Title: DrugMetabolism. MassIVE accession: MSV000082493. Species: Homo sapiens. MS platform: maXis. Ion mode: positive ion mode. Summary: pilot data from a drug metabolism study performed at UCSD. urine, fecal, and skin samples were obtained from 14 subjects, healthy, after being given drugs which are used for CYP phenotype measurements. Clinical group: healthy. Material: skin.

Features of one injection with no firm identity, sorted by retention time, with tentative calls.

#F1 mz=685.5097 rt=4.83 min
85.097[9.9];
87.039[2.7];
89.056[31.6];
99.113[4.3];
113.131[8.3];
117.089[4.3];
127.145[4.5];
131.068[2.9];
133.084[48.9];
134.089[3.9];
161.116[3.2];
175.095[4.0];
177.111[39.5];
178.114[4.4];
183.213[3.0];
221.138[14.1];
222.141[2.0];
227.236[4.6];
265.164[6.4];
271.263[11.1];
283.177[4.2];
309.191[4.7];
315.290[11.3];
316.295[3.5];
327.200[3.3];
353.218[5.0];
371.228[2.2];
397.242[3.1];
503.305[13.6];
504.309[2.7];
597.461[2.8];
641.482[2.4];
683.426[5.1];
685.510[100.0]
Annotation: Tentatively CCCCCCCCCCCCCOCCOCCOCCOCCOCCOCCOCCOCCOCCOCCOCCO or a related isomer (C35H72O12, [M+H]+). Likely class: Organooxygen compounds.
Structure candidates for C35H72O12 [M+H]+, most likely first: 0.37 CCCCCCCCCCCCCOCCOCCOCCOCCOCCOCCOCCOCCOCCOCCOCCO; 0.04 CC(C)CCCCCCCCCCOCCOCCOCCOCCOCCOCCOCCOCCOCCOCCOCCO; 0.59 something else
Fragment ions: 113.131 = C8H17+; 117.089 = C6H13O2+; 131.068 = C6H11O3+; 133.084 = C6H13O3+; 161.116 = C8H17O3+; 175.095 = C8H15O4+; 177.111 = C8H17O4+; 221.138 = C10H21O5+; 227.236 = C15H31O+; 265.164 = C12H25O6+; 271.263 = C17H35O2+; 309.191 = C14H29O7+; 315.290 = C19H39O3+; 327.200 = C14H31O8+; 353.218 = C16H33O8+; 371.228 = C16H35O9+; 397.242 = C18H37O9+; 503.305 = C22H47O12+; 597.461 = C31H65O10+ (C4H8O2 lost); 641.482 = C33H69O11+ (C2H4O lost); 685.510 = precursor

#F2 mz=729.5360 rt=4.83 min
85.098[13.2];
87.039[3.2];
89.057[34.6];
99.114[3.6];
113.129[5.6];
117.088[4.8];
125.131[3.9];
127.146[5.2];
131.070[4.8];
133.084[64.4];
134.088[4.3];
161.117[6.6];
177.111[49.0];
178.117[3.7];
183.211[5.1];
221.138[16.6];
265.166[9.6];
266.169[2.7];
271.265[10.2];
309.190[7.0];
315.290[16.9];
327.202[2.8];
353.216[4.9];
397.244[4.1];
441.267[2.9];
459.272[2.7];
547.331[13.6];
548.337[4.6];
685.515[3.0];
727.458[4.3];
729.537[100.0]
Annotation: Tentatively CCCCCCCCCCCCCOCCOCCOCCOCCOCCOCCOCCOCCOCCOCCOCCOCCO or a related isomer (C37H76O13, [M+H]+).
Structure candidates for C37H76O13 [M+H]+, most likely first: 0.36 CCCCCCCCCCCCCOCCOCCOCCOCCOCCOCCOCCOCCOCCOCCOCCOCCO; 0.06 CC(C)CCCCCCCCCCOCCOCCOCCOCCOCCOCCOCCOCCOCCOCCOCCOCCO; 0.05 CCCCCCC(CCCCC)COCCOCCOCCOCCOCCOCCOCCOCCOCCOCCOCCOCCO; 0.04 CCCCCCCC(CCCCC)OCCOCCOCCOCCOCCOCCOCCOCCOCCOCCOCCOCCO; 0.49 something else
Fragment ions: 125.131 = C9H17+; 127.146 = C9H19+; 131.070 = C6H11O3+; 133.084 = C6H13O3+; 161.117 = C8H17O3+; 177.111 = C8H17O4+; 183.211 = C13H27+; 221.138 = C10H21O5+; 265.166 = C12H25O6+; 271.265 = C17H35O2+; 309.190 = C14H29O7+; 315.290 = C19H39O3+; 327.202 = C14H31O8+; 353.216 = C16H33O8+; 397.244 = C18H37O9+; 441.267 = C20H41O10+; 547.331 = C24H51O13+; 729.537 = precursor

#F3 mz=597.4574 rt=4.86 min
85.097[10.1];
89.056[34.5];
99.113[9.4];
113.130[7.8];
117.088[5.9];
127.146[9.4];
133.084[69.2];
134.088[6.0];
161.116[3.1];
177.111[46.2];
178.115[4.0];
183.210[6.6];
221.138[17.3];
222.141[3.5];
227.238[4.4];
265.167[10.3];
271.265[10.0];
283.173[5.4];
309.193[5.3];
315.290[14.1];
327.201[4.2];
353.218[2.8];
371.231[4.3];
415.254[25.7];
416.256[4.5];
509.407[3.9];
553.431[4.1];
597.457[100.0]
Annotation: C31H65O10+; most likely C31H64O10 as [M+H]+. No structure assigned. Likely class: Organooxygen compounds.
Structure candidates for C31H64O10 [M+H]+, most likely first: 0.35 CCCCCCCCCCCCCOCCOCCOCCOCCOCCOCCOCCOCCOCCO; 0.04 CCCCCCCCCCC(C)COCCOCCOCCOCCOCCOCCOCCOCCOCCO; 0.04 CC(C)CCCCCCCCCCOCCOCCOCCOCCOCCOCCOCCOCCOCCO; 0.03 CCCCCCCC(CCCCC)OCCOCCOCCOCCOCCOCCOCCOCCOCCO; 0.54 something else
Fragment ions: 133.084 = C6H13O3+; 161.116 = C8H17O3+; 177.111 = C8H17O4+; 183.210 = C13H27+; 221.138 = C10H21O5+; 283.173 = C12H27O7+; 315.290 = C19H39O3+; 327.201 = C14H31O8+; 353.218 = C16H33O8+; 415.254 = C18H39O10+; 509.407 = C27H57O8+ (C4H8O2 lost); 553.431 = C29H61O9+ (C2H4O lost); 597.457 = precursor

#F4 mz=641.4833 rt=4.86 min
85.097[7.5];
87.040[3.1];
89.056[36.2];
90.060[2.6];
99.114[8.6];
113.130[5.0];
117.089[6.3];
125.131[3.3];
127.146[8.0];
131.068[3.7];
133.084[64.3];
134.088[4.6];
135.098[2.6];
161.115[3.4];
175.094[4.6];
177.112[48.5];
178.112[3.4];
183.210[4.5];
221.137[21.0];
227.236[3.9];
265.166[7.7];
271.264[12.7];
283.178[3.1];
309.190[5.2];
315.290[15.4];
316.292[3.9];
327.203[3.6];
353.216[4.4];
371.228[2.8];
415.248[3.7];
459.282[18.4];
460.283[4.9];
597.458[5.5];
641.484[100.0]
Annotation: Tentatively C13-Alcohol-10-ethoxylate, CCCCCCCCCCCCCOCCOCCOCCOCCOCCOCCOCCOCCOCCOCCO or a related isomer (C33H68O11, [M+H]+).
Structure candidates for C33H68O11 [M+H]+, most likely first: 0.34 C13-Alcohol-10-ethoxylate, CCCCCCCCCCCCCOCCOCCOCCOCCOCCOCCOCCOCCOCCOCCO; 0.03 CC(C)CCCCCCCCCCOCCOCCOCCOCCOCCOCCOCCOCCOCCOCCO; 0.63 something else
Fragment ions: 117.089 = C6H13O2+; 125.131 = C9H17+; 127.146 = C9H19+; 131.068 = C6H11O3+; 133.084 = C6H13O3+; 161.115 = C8H17O3+; 175.094 = C8H15O4+; 177.112 = C8H17O4+; 183.210 = C13H27+; 221.137 = C10H21O5+; 227.236 = C15H31O+; 271.264 = C17H35O2+; 309.190 = C14H29O7+; 315.290 = C19H39O3+; 327.203 = C14H31O8+; 353.216 = C16H33O8+; 371.228 = C16H35O9+; 415.248 = C18H39O10+; 459.282 = C20H43O11+; 597.458 = C31H65O10+ (C2H4O lost); 641.484 = precursor

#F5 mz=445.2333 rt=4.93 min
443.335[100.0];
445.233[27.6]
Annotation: The ion is C20H39NaO7P+. Another ion of the same compound would help confirm this. Some main peaks are unassigned, so the spectrum may be mixed.

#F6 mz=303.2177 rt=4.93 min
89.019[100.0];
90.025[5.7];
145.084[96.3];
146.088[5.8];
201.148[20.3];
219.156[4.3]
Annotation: C16H31O5+; most likely C16H30O5 as [M+H]+. No structure assigned. This scan alone may not settle the call.
Structure candidates for C16H30O5 [M+H]+, most likely first: 0.45 dibutyl 2-butoxybutanedioate, CCCCOC(=O)CC(OCCCC)C(=O)OCCCC; 0.13 bis(2-methylpropyl) 2-(2-methylpropoxy)butanedioate, CC(C)COC(=O)CC(OCC(C)C)C(=O)OCC(C)C; 0.42 something else
Fragment ions: 145.084 = C7H13O3+; 201.148 = C11H21O3+

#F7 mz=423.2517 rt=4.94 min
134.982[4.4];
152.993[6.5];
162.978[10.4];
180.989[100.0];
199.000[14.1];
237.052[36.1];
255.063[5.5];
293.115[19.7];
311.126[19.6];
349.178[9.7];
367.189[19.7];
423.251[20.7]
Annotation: [M+H]+ of C20H39O7P, probably dibutyl 2-dibutoxyphosphorylbutanedioate, CCCCOC(=O)CC(C(=O)OCCCC)P(=O)(OCCCC)OCCCC.
Structure candidates for C20H39O7P [M+H]+, most likely first: 0.76 dibutyl 2-dibutoxyphosphorylbutanedioate, CCCCOC(=O)CC(C(=O)OCCCC)P(=O)(OCCCC)OCCCC; 0.24 something else
Fragment ions: 134.982 = C3H4O4P+; 152.993 = C3H6O5P+; 162.978 = C4H4O5P+; 180.989 = C4H6O6P+; 237.052 = C8H14O6P+; 255.063 = C8H16O7P+; 293.115 = C12H22O6P+; 311.126 = C12H24O7P+; 349.178 = C16H30O6P+ (C4H10O lost); 367.189 = C16H32O7P+ (C4H8 lost); 423.251 = precursor

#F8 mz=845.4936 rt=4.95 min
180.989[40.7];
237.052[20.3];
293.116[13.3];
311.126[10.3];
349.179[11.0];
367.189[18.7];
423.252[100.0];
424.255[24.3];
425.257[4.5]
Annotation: Best ion formula, uncertain: C40H79O14P2+.
Fragment ions: 180.989 = C4H6O6P+

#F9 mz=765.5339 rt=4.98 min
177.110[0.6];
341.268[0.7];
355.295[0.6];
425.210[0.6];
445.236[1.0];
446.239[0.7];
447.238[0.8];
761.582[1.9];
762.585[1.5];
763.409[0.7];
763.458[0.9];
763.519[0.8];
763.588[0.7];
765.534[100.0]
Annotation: Best ion formula, uncertain: C42H79NaO8P+. Another ion of the same compound would help confirm this.

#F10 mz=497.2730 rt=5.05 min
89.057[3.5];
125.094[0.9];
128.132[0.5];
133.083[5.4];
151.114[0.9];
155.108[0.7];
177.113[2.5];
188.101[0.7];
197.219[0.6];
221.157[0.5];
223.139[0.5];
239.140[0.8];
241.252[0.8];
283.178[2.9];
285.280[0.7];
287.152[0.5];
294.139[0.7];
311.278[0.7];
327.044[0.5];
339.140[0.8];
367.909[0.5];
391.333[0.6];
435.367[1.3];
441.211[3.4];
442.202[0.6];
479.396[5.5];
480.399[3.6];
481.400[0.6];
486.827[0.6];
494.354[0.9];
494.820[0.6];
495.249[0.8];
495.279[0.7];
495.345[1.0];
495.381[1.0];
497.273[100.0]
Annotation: The ion is C24H42NaO9+. Another ion of the same compound would help confirm this.

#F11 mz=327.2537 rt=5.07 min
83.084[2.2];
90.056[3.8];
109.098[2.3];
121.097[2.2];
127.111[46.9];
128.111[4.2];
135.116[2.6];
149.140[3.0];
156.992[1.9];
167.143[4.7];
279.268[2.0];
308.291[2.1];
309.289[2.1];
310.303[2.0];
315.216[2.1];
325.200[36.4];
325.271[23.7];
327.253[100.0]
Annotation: Best ion formula, uncertain: C19H35O4+. This scan alone may not settle the call.

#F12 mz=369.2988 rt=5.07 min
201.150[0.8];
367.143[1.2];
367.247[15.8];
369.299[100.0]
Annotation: Best ion formula, uncertain: C22H41O4+. This scan alone may not settle the call.

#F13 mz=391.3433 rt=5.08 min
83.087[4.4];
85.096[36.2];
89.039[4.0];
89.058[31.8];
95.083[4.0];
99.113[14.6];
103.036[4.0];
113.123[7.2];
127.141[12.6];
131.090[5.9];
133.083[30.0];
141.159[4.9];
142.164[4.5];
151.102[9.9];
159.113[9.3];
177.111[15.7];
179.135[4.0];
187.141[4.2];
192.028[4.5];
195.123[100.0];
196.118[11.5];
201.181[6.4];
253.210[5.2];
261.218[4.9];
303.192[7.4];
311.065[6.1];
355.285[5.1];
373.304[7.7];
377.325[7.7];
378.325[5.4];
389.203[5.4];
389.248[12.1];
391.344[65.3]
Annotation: C22H47O5+; most likely C22H46O5 as [M+H]+. No structure assigned. This scan alone may not settle the call.
Structure candidates for C22H46O5 [M+H]+, most likely first: 0.28 2-[2-[2-(2-tetradecoxyethoxy)ethoxy]ethoxy]ethanol, CCCCCCCCCCCCCCOCCOCCOCCOCCO; 0.07 2-[2-[2-(2-tetradecan-6-yloxyethoxy)ethoxy]ethoxy]ethanol, CCCCCCCCC(CCCCC)OCCOCCOCCOCCO; 0.06 2-[2-[2-(2-tetradecan-7-yloxyethoxy)ethoxy]ethoxy]ethanol, CCCCCCCC(CCCCCC)OCCOCCOCCOCCO; 0.03 2-[2-[2-(2-tetradecan-4-yloxyethoxy)ethoxy]ethoxy]ethanol, CCCCCCCCCCC(CCC)OCCOCCOCCOCCO; 0.03 1-[2-[2-(2-hydroxyethoxy)ethoxy]ethoxy]hexadecan-2-ol, CCCCCCCCCCCCCCC(O)COCCOCCOCCO; 0.53 something else
Fragment ions: 89.039 = C7H5+; 195.123 = C8H19O5+; 377.325 = C21H45O5+ (CH2 lost); 391.344 = precursor

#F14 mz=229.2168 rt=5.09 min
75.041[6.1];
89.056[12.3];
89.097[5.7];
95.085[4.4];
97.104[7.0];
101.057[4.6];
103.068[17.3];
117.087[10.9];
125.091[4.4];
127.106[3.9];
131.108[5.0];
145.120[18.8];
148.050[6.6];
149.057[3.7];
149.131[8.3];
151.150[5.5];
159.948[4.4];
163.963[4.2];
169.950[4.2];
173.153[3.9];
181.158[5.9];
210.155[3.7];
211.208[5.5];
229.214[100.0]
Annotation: The ion is C14H29O2+. This scan alone may not settle the call.

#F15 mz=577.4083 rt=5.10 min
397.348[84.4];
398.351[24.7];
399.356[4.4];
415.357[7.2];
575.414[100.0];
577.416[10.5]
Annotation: Best ion formula, uncertain: C34H57O7+. This scan alone may not settle the call.

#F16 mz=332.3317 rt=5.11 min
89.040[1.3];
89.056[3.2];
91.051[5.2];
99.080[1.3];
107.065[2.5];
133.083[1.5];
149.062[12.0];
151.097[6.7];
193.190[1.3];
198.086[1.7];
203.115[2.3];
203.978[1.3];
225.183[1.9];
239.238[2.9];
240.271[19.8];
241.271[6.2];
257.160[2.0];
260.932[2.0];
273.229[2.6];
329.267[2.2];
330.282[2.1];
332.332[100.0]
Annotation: Best ion formula, uncertain: C23H42N+.
